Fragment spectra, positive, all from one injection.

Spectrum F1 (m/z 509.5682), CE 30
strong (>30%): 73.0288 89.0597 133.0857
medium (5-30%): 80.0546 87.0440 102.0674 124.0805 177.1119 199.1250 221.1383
Small ions: 89.0597 C4H9O2+, 87.0440 C4H7O2+, 73.0288 C3H5O2+. Possible markers: 89.0597 (polyethylene glycol unit). The spectrum may be mixed. tR 10.5 min.

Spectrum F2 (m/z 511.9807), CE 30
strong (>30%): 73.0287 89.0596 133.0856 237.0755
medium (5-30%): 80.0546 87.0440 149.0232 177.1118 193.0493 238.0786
Small ions: 89.0596 C4H9O2+, 87.0440 C4H7O2+, 73.0287 C3H5O2+. Possible markers: 89.0596 (polyethylene glycol unit). The spectrum may be mixed. tR 10.4 min.

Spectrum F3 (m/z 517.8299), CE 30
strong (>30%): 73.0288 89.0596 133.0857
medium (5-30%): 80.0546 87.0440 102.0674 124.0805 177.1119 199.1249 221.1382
Reads as multiply charged ion. Another ion of the same compound would help confirm this. The spectrum may be mixed. tR 10.4 min.

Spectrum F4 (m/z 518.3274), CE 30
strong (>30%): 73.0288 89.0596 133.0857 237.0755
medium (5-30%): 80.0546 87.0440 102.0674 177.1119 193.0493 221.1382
Small ions: 89.0596 C4H9O2+, 87.0440 C4H7O2+, 73.0288 C3H5O2+. Possible markers: 89.0596 (polyethylene glycol unit). The spectrum may be mixed. tR 10.4 min.

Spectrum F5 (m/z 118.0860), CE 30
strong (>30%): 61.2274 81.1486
Tentative composition C5H12NO2+. This scan alone may not settle the call. Much of the strong signal is not assigned to this ion. tR 10.4 min.

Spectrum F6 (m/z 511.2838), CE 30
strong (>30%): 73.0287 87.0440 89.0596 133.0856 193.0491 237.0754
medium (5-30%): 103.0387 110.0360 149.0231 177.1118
Small ions: 103.0387 C4H7O3+, 89.0596 C4H9O2+, 87.0440 C4H7O2+, 73.0287 C3H5O2+. Possible markers: 89.0596 (polyethylene glycol unit). The spectrum may be mixed. tR 10.4 min.

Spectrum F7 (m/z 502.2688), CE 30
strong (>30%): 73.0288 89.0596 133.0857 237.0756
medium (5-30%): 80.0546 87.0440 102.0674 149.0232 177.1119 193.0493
Small ions: 89.0596 C4H9O2+, 87.0440 C4H7O2+, 73.0288 C3H5O2+. Possible markers: 89.0596 (polyethylene glycol unit). The spectrum may be mixed. tR 10.4 min.

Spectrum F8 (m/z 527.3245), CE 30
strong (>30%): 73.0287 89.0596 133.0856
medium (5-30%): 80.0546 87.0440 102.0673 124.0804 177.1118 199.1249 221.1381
Small ions: 89.0596 C4H9O2+, 87.0440 C4H7O2+, 73.0287 C3H5O2+. Possible markers: 89.0596 (polyethylene glycol unit). Ranked ion formulas (unconfirmed): C25H53O7P2+, score 0.37. The spectrum may be mixed. tR 10.5 min.

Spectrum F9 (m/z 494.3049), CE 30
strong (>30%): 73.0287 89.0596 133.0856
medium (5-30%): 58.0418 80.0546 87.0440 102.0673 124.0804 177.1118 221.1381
Small ions: 89.0596 C4H9O2+, 87.0440 C4H7O2+, 73.0287 C3H5O2+. Possible markers: 89.0596 (polyethylene glycol unit). The spectrum may be mixed. tR 10.4 min.

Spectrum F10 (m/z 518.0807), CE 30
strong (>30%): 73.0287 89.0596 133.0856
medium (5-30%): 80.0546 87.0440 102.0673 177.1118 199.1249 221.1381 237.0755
Small ions: 89.0596 C4H9O2+, 87.0440 C4H7O2+, 73.0287 C3H5O2+. Possible markers: 89.0596 (polyethylene glycol unit). The spectrum may be mixed. tR 10.4 min.

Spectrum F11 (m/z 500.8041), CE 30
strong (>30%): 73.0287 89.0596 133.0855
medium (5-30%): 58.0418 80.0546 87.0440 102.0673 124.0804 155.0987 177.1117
Small ions: 89.0596 C4H9O2+, 87.0440 C4H7O2+, 73.0287 C3H5O2+. Possible markers: 89.0596 (polyethylene glycol unit). The spectrum may be mixed. tR 10.5 min.

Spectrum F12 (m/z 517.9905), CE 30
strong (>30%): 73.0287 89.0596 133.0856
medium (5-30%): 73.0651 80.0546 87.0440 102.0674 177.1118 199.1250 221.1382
Small ions: 89.0596 C4H9O2+, 87.0440 C4H7O2+, 73.0651 C4H9O+, 73.0287 C3H5O2+. Possible markers: 89.0596 (polyethylene glycol unit). The spectrum may be mixed. tR 10.4 min.

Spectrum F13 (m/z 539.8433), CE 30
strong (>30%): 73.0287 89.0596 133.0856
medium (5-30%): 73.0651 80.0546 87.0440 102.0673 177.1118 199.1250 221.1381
Reads as multiply charged ion. Another ion of the same compound would help confirm this. The spectrum may be mixed. tR 10.5 min.

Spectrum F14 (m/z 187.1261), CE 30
strong (>30%): 88.0215 [C3H6NS+ loss of C6H13N] 187.1261 [C9H19N2S+ (precursor)]
medium (5-30%): 83.0856 [C6H11+ loss of C3H8N2S]
weak (<5%): 55.0549 [C4H7+ loss of C5H12N2S] 59.9907 105.0479 142.0686
Likely 3-cyclohexyl-1,1-dimethylthiourea, CN(C)C(=S)NC1CCCCC1 (C9H18N2S, [M+H]+). tR 10.5 min.
Candidates for C9H18N2S [M+H]+, with the chance of each: 3-cyclohexyl-1,1-dimethylthiourea, CN(C)C(=S)NC1CCCCC1 75% | something else 25%

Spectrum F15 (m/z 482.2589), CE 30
strong (>30%): 73.0287 [C3H5O2+] 87.0440 [C4H7O2+] 89.0596 [C4H9O2+] 103.0388 [C4H7O3+] 133.0857 193.0493 [C10H9O4+] 237.0755 [C12H13O5+]
medium (5-30%): 80.0546 149.0232 [C8H5O3+] 177.1119 [C8H17O4+]
Tentative composition C21H40NO11+. This spectrum alone may not be enough to confirm it. The spectrum may be mixed. tR 10.4 min.

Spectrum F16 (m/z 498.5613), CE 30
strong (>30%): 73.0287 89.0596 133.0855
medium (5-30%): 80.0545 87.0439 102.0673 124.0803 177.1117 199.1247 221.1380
Small ions: 89.0596 C4H9O2+, 87.0439 C4H7O2+, 73.0287 C3H5O2+. Possible markers: 89.0596 (polyethylene glycol unit). The spectrum may be mixed. tR 10.4 min.

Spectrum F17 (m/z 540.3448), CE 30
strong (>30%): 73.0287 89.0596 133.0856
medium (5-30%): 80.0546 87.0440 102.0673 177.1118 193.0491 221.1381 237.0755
Small ions: 89.0596 C4H9O2+, 87.0440 C4H7O2+, 73.0287 C3H5O2+. Possible markers: 89.0596 (polyethylene glycol unit). Ranked ion formulas (unconfirmed): C29H51NO6P+, score 0.28. The spectrum may be mixed. tR 10.5 min.

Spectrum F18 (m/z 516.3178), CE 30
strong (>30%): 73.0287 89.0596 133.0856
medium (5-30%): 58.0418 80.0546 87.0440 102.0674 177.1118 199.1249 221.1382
Small ions: 89.0596 C4H9O2+, 87.0440 C4H7O2+, 73.0287 C3H5O2+. Possible markers: 89.0596 (polyethylene glycol unit). The spectrum may be mixed. tR 10.5 min.

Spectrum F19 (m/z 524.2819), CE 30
strong (>30%): 73.0287 [C3H5O2+] 89.0596 [C4H9O2+] 133.0856 237.0755 [C12H13O5+]
medium (5-30%): 80.0546 87.0440 [C4H7O2+] 177.1118 [C8H17O4+] 193.0492 [C10H9O4+] 199.1249 221.1382 [C10H21O5+]
Tentative composition C27H42NO9+. This spectrum alone may not be enough to confirm it. The spectrum may be mixed. tR 10.5 min.
Candidates for C27H38O9 [M+NH4]+, with the chance of each: 11-Hydroxyprogesterone 11-glucuronide, CC(=O)C1CCC2C3CCC4=CC(=O)CCC4(C)C3C(OC3OC(C(=O)O)C(O)C(O)C3O)CC12C 13% | something else 87%

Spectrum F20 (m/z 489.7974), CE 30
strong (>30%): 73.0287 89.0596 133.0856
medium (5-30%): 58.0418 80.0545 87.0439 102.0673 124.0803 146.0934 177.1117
Small ions: 89.0596 C4H9O2+, 87.0439 C4H7O2+, 73.0287 C3H5O2+. Possible markers: 89.0596 (polyethylene glycol unit). The spectrum may be mixed. tR 10.4 min.

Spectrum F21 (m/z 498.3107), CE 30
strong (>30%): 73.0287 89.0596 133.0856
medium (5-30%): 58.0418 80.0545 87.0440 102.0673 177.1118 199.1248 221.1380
Small ions: 89.0596 C4H9O2+, 87.0440 C4H7O2+, 73.0287 C3H5O2+. Possible markers: 89.0596 (polyethylene glycol unit). The spectrum may be mixed. tR 10.4 min.

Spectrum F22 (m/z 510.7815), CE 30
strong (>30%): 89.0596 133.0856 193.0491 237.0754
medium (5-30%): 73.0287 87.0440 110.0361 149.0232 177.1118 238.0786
Small ions: 89.0596 C4H9O2+, 87.0440 C4H7O2+, 73.0287 C3H5O2+. Possible markers: 89.0596 (polyethylene glycol unit). The spectrum may be mixed. tR 10.4 min.

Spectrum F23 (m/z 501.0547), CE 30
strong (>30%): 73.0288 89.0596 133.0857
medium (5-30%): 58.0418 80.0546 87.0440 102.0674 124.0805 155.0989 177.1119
Small ions: 89.0596 C4H9O2+, 87.0440 C4H7O2+, 73.0288 C3H5O2+. Possible markers: 89.0596 (polyethylene glycol unit). The spectrum may be mixed. tR 10.5 min.

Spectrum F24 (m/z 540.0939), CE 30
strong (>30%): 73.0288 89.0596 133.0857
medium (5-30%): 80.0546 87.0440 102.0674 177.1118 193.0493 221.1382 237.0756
Small ions: 89.0596 C4H9O2+, 87.0440 C4H7O2+, 73.0288 C3H5O2+. Possible markers: 89.0596 (polyethylene glycol unit). The spectrum may be mixed. tR 10.5 min.

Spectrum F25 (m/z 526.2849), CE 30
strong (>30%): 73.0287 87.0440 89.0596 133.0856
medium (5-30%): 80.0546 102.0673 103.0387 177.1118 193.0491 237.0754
Small ions: 103.0387 C4H7O3+, 89.0596 C4H9O2+, 87.0440 C4H7O2+, 73.0287 C3H5O2+. Possible markers: 89.0596 (polyethylene glycol unit). The spectrum may be mixed. tR 10.6 min.

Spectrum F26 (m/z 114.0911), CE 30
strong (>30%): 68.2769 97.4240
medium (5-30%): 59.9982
Tentative composition C6H12NO+. This scan alone may not settle the call. Much of the strong signal is not assigned to this ion. tR 10.4 min.

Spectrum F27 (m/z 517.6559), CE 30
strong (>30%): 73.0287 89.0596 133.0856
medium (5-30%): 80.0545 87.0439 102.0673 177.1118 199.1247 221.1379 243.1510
Small ions: 89.0596 C4H9O2+, 87.0439 C4H7O2+, 73.0287 C3H5O2+. Possible markers: 89.0596 (polyethylene glycol unit). The spectrum may be mixed. tR 10.4 min.

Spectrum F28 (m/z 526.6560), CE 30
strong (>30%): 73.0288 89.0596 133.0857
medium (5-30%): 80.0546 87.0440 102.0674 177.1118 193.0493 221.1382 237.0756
Small ions: 89.0596 C4H9O2+, 87.0440 C4H7O2+, 73.0288 C3H5O2+. Possible markers: 89.0596 (polyethylene glycol unit). The spectrum may be mixed. tR 10.5 min.

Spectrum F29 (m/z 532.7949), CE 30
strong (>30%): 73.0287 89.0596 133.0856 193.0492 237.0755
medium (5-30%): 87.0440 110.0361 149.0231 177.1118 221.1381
Small ions: 89.0596 C4H9O2+, 87.0440 C4H7O2+, 73.0287 C3H5O2+. Possible markers: 89.0596 (polyethylene glycol unit). The spectrum may be mixed. tR 10.5 min.

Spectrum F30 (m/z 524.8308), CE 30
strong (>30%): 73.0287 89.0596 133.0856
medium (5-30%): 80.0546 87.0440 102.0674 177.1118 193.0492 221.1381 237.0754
Small ions: 89.0596 C4H9O2+, 87.0440 C4H7O2+, 73.0287 C3H5O2+. Possible markers: 89.0596 (polyethylene glycol unit). The spectrum may be mixed. tR 10.5 min.

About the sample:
Acquired on: Thermo Scientific Q Exactive Plus
